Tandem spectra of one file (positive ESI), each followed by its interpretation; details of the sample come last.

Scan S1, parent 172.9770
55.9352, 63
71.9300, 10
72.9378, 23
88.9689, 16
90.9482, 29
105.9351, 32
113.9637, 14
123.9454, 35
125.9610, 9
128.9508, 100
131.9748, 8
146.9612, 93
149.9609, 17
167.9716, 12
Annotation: Likely inorganic or metal-containing ion. Retention time: 1.5 min.

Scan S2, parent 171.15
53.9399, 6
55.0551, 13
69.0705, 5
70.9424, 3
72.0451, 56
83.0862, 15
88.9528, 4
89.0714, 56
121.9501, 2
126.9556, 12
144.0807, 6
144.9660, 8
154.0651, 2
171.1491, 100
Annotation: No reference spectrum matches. Formula: undetermined. Retention time: 1.5 min.

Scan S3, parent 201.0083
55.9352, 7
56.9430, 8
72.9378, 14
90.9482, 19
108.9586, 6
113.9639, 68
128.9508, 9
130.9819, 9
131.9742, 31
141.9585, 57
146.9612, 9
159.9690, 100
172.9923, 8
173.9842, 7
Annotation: Likely inorganic or metal-containing ion. Retention time: 1.5 min.

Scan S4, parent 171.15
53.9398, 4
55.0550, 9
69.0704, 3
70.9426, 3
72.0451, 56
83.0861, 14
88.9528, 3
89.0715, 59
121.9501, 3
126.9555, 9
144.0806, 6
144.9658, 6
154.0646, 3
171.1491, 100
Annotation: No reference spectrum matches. Formula: undetermined. Retention time: 1.5 min.

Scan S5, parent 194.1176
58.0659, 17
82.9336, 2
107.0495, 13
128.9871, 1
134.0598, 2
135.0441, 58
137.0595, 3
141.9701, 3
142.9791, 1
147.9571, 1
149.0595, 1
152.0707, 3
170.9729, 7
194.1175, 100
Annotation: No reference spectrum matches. Formula: undetermined. Retention time: 1.5 min.

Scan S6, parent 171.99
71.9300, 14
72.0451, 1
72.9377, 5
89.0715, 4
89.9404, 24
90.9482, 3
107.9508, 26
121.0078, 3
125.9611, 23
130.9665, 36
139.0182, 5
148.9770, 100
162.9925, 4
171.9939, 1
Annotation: Likely inorganic or metal-containing ion. Retention time: 1.5 min.

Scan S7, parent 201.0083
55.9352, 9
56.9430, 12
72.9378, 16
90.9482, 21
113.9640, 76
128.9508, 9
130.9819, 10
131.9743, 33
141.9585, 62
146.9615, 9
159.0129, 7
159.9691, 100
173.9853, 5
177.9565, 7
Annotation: Likely inorganic or metal-containing ion. Retention time: 1.6 min.

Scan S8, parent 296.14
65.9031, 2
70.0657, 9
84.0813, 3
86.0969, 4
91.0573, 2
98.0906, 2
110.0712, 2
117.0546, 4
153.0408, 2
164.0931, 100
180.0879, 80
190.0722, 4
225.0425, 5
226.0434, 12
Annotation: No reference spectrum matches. Formula: undetermined. Retention time: 1.5 min.

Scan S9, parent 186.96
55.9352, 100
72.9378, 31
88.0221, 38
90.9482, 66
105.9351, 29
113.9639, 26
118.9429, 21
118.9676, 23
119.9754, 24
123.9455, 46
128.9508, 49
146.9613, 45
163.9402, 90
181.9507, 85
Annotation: Likely inorganic or metal-containing ion. Retention time: 1.5 min.

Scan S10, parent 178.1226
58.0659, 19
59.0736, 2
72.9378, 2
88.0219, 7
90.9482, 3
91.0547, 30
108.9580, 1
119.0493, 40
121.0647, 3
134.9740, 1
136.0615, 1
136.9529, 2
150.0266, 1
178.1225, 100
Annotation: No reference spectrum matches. Formula: undetermined. Retention time: 1.5 min.

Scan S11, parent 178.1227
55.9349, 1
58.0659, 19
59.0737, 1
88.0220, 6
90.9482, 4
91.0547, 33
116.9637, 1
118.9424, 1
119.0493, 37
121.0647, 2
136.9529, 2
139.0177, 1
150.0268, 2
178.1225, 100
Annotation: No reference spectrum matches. Formula: undetermined. Retention time: 1.5 min.

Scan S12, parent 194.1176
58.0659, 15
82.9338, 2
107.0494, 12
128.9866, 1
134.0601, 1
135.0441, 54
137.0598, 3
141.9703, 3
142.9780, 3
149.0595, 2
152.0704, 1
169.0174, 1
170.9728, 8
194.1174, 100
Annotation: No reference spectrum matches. Formula: undetermined. Retention time: 1.5 min.

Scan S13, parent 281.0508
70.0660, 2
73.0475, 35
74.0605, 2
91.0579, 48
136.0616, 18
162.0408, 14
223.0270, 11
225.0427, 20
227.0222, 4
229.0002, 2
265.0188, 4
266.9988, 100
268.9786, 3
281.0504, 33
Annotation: Likely siloxane background ion. Retention time: 1.5 min.

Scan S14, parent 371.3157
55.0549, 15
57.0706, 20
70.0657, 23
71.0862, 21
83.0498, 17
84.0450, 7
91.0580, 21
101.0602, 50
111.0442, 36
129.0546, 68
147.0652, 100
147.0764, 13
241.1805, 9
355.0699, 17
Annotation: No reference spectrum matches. Formula: undetermined. Retention time: 1.5 min.

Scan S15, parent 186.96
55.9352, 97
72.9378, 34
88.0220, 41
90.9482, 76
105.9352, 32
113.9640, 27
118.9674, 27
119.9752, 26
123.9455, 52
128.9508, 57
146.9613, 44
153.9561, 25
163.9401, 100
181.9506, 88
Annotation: Likely inorganic or metal-containing ion. Retention time: 1.5 min.

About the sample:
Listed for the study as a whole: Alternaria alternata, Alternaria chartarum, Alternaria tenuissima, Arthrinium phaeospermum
Instrument: Q Exactive Plus
Preparation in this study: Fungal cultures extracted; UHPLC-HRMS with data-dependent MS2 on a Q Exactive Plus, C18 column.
Method: UHPLC-HRMS ddMS2 C18 Q Exactive Plus
Study: environmental fungi dataset 01
Tags: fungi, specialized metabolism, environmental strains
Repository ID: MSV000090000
